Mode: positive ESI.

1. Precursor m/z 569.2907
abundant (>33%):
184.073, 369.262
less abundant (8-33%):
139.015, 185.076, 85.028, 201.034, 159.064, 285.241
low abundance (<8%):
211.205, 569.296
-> Low-mass fragments fit 159.064 C7H11O4+, 85.028 C4H5O2+. Formula: undetermined. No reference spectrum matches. Retention time: 8.9 min.

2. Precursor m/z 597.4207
abundant (>33%):
227.200 [C14H27O2+]
less abundant (8-33%):
473.341, 184.072 [C9H12O4+•], 517.369, 367.111, 456.376
low abundance (<8%):
397.294, 89.060 [C4H9O2+], 411.302, 579.316
-> C30H61O11+; most likely C30H60O11 as [M+H]+. No structure assigned. Likely class: Fatty Acyls. Retention time: 9.8 min.
Structure candidates for C30H60O11 [M+H]+, most likely first: CCCCCCCCCCCC(=O)OCCOCCOCCOCCOCCOCCOCCOCCOCCO (0.38) | other (0.62)

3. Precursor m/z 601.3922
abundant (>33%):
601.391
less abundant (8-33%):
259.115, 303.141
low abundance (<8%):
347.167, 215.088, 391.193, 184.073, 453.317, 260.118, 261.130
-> Formula: undetermined. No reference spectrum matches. Retention time: 8.8 min.

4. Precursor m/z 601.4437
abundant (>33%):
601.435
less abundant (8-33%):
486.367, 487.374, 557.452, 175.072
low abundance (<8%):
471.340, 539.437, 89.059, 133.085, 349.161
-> Neutral losses: CO2 to 557.452. Low-mass fragments fit 133.085 C6H13O3+, 89.059 C4H9O2+. Formula: undetermined. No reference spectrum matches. Retention time: 12.5 min.

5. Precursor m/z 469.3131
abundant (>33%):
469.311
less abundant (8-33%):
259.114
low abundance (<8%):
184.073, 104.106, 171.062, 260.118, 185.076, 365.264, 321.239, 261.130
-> Best ion formula, uncertain: C22H47NO7P+. The selected precursor is its M+1 isotope peak. Retention time: 8.7 min.

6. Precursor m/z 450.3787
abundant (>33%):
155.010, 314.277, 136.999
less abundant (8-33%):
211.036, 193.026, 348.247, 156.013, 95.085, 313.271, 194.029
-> Best ion formula, uncertain: C24H52NO6+. Another ion of the same compound would help confirm this. Some main peaks are unassigned, so the spectrum may be mixed. Retention time: 10.0 min.

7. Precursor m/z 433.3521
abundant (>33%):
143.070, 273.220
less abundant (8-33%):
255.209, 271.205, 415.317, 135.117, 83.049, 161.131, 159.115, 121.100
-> Low-mass fragments fit 143.070 C7H11O3+, 135.117 C10H15+, 121.100 C9H13+, 83.049 C5H7O+. Tentative formulas, best first: C24H49O6+ 0.40. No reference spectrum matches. Retention time: 10.0 min.

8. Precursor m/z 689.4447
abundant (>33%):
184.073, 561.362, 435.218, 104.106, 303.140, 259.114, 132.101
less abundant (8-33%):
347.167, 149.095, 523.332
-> Low-mass fragments fit 149.095 C10H13O+, 132.101 C6H14NO2+, 104.106 C5H14NO+. Formula: undetermined. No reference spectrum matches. Retention time: 8.8 min.

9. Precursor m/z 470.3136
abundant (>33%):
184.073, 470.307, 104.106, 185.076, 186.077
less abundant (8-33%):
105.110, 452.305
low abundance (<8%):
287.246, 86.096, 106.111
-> Best ion formula, uncertain: C22H47NO7P+. The selected precursor is its M+2 isotope peak. Retention time: 8.6 min.

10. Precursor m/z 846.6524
abundant (>33%):
173.153 [C10H21O2+], 117.091 [C6H13O2+], 115.111 [C7H15O+]
less abundant (8-33%):
59.049 [C3H7O+], 115.075 [C6H11O2+], 184.073 [C9H12O4+•], 101.095 [C6H13O+]
low abundance (<8%):
222.903, 155.055 [C4H11O6+], 104.106
-> C43H92NO14+; most likely C43H88O14 as [M+NH4]+. No structure assigned. Likely class: Organooxygen compounds. Retention time: 10.9 min.
Structure candidates for C43H88O14 [M+NH4]+, most likely first: CCCCOCC(C)OCC(C)OCC(C)OCC(C)OCC(C)OCC(C)OCC(C)OCC(C)OCC(C)OCC(C)OCC(C)OCC(C)OCC(C)O (in silico) (0.17) | CCCCOC(C)COC(C)COC(C)COC(C)COC(C)COC(C)COC(C)COC(C)COC(C)COC(C)COC(C)COC(C)COC(C)CO (0.09) | other (0.74)

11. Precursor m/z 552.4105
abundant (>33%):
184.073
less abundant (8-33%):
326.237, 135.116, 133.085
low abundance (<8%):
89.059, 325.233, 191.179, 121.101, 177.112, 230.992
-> Low-mass fragments fit 135.116 C10H15+, 133.085 C6H13O3+, 89.059 C4H9O2+. Formula: undetermined. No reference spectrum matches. Retention time: 8.8 min.

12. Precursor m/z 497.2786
abundant (>33%):
497.278 [C28H43NaO4P+ precursor]
less abundant (8-33%):
125.096 [C8H13O+], 203.127, 97.101 [C7H13+], 89.059, 133.086
low abundance (<8%):
153.091, 107.085 [C8H11+], 95.085 [C7H11+], 81.070 [C6H9+]
-> Best ion formula, uncertain: C28H43NaO4P+. Likely class: Organic phosphoric acids and derivatives. Another ion of the same compound would help confirm this. Retention time: 11.3 min.

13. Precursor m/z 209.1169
abundant (>33%):
209.116 [C12H17O3+ precursor]
less abundant (8-33%):
153.054 [C8H9O3+], 191.106 [C12H15O2+]
low abundance (<8%):
181.121 [C11H17O2+], 149.095 [C10H13O+], 181.100, 163.111 [C11H15O+], 191.142, 194.108, 111.043 [C6H7O2+]
-> C12H17O3+; most likely C12H16O3 as [M+H]+. No structure assigned. Retention time: 8.1 min.

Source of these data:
Source given for the study: environmental samples
Instrument: LTQ Orbitrap Elite
Sample metadata: method: LC-MS/MS positive mode, LTQ Orbitrap Elite; extract: PPL solid-phase extraction; latitude and longitude as deposited: 32.63 N, 117.14 W; material: seawater or river water; setting: surf zone
Dataset: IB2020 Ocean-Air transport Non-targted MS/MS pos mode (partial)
